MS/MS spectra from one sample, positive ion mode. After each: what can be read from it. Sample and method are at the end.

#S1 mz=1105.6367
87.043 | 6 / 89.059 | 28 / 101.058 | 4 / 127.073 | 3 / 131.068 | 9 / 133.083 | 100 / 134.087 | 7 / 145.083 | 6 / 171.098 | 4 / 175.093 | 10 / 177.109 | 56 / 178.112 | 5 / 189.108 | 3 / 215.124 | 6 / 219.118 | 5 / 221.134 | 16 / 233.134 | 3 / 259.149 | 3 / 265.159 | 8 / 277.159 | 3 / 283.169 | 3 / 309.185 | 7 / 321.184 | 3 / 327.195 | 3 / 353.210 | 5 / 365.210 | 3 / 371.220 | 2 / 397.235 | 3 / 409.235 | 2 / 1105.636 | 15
By mass alone: 89.059 C4H9O2+, 87.043 C4H7O2+. Retention time: 4.4 min.

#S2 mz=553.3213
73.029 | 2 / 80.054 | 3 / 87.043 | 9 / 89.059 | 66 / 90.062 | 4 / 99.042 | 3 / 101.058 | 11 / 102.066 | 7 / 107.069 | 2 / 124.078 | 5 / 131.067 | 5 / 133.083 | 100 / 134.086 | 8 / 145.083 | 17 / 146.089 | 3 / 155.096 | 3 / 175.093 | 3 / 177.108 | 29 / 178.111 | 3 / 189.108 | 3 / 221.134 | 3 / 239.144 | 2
By mass alone: 102.066 C3H8N3O+, 87.043 C4H7O2+. Retention time: 4.4 min.

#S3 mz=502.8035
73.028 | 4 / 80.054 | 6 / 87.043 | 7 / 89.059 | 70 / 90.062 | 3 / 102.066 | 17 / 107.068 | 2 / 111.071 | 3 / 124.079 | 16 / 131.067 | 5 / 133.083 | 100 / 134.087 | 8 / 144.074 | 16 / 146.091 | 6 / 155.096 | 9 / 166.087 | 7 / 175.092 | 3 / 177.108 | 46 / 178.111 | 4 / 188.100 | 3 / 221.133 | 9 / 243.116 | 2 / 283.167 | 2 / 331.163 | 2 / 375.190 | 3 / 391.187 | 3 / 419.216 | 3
By mass alone: 102.066 C3H8N3O+, 89.059 C4H9O2+. Retention time: 4.4 min.

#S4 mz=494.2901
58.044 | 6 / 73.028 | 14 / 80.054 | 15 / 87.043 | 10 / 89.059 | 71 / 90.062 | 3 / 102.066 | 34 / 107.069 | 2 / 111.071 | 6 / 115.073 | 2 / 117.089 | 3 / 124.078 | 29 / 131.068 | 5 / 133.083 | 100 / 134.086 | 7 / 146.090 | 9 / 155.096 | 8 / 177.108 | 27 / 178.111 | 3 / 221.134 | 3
By mass alone: 102.066 C3H8N3O+, 87.043 C4H7O2+, 73.028 C3H5O2+. Retention time: 4.4 min.

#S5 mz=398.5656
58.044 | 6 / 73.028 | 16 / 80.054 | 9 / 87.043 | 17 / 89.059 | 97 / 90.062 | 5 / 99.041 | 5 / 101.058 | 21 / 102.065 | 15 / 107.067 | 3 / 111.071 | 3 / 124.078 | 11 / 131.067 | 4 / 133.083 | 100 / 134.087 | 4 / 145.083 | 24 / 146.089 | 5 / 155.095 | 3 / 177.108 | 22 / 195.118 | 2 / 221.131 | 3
By mass alone: 102.065 C3H8N3O+, 87.043 C4H7O2+, 73.028 C3H5O2+. Retention time: 4.4 min.

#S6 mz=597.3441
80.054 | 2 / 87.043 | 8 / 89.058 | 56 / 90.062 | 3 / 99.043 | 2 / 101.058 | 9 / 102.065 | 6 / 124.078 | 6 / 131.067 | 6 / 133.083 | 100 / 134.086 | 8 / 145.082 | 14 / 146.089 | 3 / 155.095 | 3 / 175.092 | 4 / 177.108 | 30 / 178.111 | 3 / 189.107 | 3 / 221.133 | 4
Ion formula probably C33H50NaO8+. This ion alone may not settle the call. Some main peaks are unassigned, so the spectrum may be mixed. Retention time: 4.4 min.

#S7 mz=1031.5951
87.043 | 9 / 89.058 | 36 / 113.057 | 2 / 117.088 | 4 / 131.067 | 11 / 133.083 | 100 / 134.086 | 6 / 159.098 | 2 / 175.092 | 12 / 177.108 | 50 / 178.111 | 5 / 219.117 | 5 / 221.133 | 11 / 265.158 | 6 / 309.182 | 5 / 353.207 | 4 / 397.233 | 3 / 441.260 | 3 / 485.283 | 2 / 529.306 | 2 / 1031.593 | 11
The ion is C52H91N2O14S2+. This scan alone may not settle the call. Retention time: 4.5 min.

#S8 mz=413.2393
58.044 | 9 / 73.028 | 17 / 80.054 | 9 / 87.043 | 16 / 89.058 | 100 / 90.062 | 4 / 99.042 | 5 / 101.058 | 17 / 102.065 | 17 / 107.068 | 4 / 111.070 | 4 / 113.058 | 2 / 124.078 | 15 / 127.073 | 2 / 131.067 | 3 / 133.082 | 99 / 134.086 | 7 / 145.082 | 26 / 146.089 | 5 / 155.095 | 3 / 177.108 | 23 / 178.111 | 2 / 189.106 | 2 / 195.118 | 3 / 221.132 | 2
Ion formula probably C18H37O10+. Some main peaks are unassigned, so the spectrum may be mixed. Retention time: 4.5 min.

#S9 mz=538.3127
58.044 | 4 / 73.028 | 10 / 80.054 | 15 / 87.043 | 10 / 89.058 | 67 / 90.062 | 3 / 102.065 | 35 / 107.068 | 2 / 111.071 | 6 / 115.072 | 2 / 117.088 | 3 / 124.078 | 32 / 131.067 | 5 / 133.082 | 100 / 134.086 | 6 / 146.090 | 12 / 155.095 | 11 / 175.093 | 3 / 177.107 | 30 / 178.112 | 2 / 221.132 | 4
By mass alone: 102.065 C3H8N3O+, 73.028 C3H5O2+. Retention time: 4.5 min.

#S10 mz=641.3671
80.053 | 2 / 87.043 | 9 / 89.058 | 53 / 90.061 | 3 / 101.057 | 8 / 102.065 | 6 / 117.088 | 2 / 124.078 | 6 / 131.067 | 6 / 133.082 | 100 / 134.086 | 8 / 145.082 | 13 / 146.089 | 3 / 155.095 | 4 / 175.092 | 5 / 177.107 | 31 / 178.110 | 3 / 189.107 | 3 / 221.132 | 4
Ion formula probably C35H54NaO9+. This ion alone may not settle the call. Some main peaks are unassigned, so the spectrum may be mixed. Retention time: 4.5 min.

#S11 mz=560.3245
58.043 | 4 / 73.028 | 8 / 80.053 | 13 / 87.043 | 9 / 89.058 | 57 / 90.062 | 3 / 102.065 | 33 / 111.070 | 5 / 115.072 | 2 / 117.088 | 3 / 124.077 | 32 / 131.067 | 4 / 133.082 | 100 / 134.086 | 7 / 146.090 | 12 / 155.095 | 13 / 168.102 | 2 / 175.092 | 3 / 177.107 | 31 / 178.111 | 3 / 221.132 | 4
By mass alone: 102.065 C3H8N3O+, 73.028 C3H5O2+. Retention time: 4.5 min.

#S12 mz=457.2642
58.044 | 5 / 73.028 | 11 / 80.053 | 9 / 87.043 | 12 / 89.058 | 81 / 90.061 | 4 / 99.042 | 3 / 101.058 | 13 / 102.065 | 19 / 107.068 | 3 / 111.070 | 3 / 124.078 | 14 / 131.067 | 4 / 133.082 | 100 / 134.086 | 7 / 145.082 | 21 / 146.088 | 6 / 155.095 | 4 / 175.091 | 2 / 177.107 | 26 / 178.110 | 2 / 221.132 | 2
Ion formula probably C21H37N4O7+. This spectrum alone may not be enough to confirm it. Retention time: 4.6 min.

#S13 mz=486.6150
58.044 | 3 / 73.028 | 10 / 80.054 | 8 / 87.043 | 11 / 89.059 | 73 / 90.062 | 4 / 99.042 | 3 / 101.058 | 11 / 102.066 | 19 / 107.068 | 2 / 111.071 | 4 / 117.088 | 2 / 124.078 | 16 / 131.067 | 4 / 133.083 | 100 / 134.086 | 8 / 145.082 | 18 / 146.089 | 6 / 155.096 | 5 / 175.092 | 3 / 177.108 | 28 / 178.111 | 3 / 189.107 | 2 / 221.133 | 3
By mass alone: 102.066 C3H8N3O+, 73.028 C3H5O2+. Retention time: 4.6 min.

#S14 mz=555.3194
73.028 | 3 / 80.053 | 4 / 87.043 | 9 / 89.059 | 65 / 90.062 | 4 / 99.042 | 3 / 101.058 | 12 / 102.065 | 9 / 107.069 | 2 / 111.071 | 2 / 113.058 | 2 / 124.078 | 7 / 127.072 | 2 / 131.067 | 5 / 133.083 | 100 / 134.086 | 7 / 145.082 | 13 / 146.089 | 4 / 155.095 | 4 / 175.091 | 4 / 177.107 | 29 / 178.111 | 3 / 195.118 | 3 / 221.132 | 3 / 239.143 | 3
The ion is C30H43N4O6+. This scan alone may not settle the call. Retention time: 4.6 min.

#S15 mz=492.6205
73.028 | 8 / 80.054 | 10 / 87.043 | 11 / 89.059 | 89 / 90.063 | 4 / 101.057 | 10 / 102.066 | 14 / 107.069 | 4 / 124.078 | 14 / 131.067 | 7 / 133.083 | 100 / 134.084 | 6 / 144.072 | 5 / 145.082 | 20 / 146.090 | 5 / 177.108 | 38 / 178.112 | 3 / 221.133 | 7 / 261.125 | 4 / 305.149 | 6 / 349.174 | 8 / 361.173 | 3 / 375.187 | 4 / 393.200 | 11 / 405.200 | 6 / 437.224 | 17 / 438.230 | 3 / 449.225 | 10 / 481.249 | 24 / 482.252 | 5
By mass alone: 102.066 C3H8N3O+, 73.028 C3H5O2+. Retention time: 4.6 min.

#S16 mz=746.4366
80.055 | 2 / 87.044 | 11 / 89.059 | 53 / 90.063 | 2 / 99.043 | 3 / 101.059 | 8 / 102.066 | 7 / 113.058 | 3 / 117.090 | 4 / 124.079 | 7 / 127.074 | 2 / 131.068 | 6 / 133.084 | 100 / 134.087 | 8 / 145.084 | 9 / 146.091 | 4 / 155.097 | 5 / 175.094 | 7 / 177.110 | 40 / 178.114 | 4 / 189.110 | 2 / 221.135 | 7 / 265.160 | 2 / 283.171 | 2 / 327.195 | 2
By mass alone: 89.059 C4H9O2+, 87.044 C4H7O2+. Retention time: 4.9 min.

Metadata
Source given for the study: food metagenome
MS platform: maXis
Extract: ethanol-water
Method: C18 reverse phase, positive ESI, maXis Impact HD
Title: GFOP - Food - Plate1-26;28
